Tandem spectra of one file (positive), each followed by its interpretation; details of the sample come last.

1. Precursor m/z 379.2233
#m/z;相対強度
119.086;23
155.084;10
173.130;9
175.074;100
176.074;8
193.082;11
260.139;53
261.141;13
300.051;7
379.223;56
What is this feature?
Tentative composition C23H32NaO3+. This ion alone may not settle the call. It comes off at 6.7 min.
Fragment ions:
  379.223 precursor
  193.082 C9H14NaO3+
  175.074 C11H11O2+
  119.086 C9H11+

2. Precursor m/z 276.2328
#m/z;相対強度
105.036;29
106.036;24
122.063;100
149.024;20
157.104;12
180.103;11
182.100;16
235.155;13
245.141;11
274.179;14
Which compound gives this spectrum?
The ion is C18H30NO+. This scan alone may not settle the call. Some main peaks are unassigned, so the spectrum may be mixed. It comes off at 6.7 min.

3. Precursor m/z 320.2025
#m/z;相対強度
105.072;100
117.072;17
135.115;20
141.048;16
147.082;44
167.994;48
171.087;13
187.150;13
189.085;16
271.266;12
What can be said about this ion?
The ion is C22H26NO+. This scan alone may not settle the call. Some main peaks are unassigned, so the spectrum may be mixed. It comes off at 6.8 min.

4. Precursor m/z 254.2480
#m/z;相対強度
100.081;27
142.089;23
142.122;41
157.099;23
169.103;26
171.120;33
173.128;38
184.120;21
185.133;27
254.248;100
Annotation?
Tentative composition C16H32NO+. Some main peaks are unassigned, so the spectrum may be mixed. It comes off at 6.9 min.

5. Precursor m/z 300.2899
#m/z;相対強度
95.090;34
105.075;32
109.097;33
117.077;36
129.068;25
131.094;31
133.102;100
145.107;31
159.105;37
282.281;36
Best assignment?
The ion is C18H38NO2+. Some main peaks are unassigned, so the spectrum may be mixed. It comes off at 6.9 min.

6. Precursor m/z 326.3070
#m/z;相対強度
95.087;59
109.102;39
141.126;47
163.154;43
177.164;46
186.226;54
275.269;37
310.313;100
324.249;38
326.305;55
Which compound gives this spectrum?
Tentative composition C20H40NO2+. This scan alone may not settle the call. It comes off at 6.9 min.

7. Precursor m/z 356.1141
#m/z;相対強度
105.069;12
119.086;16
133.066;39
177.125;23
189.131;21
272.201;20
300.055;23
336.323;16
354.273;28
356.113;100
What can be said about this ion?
By mass alone: 119.086 C9H11+. It comes off at 7.1 min.

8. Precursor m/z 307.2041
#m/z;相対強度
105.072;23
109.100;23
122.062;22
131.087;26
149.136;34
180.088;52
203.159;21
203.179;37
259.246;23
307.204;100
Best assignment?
Tentative composition C20H28NaO+. This ion alone may not settle the call. Some main peaks are unassigned, so the spectrum may be mixed. It comes off at 7.2 min.

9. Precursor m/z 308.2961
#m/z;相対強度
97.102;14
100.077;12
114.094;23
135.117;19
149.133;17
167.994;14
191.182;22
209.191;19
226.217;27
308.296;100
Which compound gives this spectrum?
By mass alone: 149.133 C11H17+, 135.117 C10H15+, 97.102 C7H13+. It comes off at 7.3 min.

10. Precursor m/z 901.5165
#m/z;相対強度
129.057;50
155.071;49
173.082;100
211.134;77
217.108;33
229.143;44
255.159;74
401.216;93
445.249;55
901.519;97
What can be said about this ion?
Not annotated. It comes off at 7.3 min.

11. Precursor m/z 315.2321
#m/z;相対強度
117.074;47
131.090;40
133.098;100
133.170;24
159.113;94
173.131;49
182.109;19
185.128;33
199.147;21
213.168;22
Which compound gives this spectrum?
Tentative composition C21H31O2+. Some main peaks are unassigned, so the spectrum may be mixed. It comes off at 7.7 min.

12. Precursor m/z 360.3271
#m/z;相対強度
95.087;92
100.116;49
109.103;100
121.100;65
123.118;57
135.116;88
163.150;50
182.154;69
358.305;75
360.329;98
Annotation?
Tentative composition C24H42NO+. It comes off at 7.9 min.

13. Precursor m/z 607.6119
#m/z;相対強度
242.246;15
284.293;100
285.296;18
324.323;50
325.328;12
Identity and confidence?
Tentative composition C39H79N2O2+. It comes off at 8.0 min.
Fragment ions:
  324.323 C21H42NO+
  284.293 C18H38NO+
  242.246 C15H32NO+
Possible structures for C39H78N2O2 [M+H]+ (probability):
  N-[1-(octadecanoylamino)propyl]octadecanamide, CCCCCCCCCCCCCCCCCC(=O)NC(CC)NC(=O)CCCCCCCCCCCCCCCCC (0.11)
  CCC(NC(=O)CCCCCCCCCCCCCCC(C)C)NC(=O)CCCCCCCCCCCCCCC(C)C (0.03)
  none of these (0.86)

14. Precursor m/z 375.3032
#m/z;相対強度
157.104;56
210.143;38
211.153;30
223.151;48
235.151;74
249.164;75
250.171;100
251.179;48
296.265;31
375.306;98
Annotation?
Tentative composition C28H39+. Some main peaks are unassigned, so the spectrum may be mixed. It comes off at 8.0 min.

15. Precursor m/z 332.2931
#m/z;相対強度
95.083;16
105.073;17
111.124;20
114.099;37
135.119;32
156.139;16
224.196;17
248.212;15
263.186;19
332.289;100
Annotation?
No confident match or formula. It comes off at 8.0 min.

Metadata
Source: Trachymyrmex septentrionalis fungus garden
Acquired on: maXis
Sample: extract: DCM:MeOH 2:1; method: C18 UHPLC, maXis Q-TOF ESI; material: fungus garden
Project: 20180213 NSF FGA metadata MassIVE
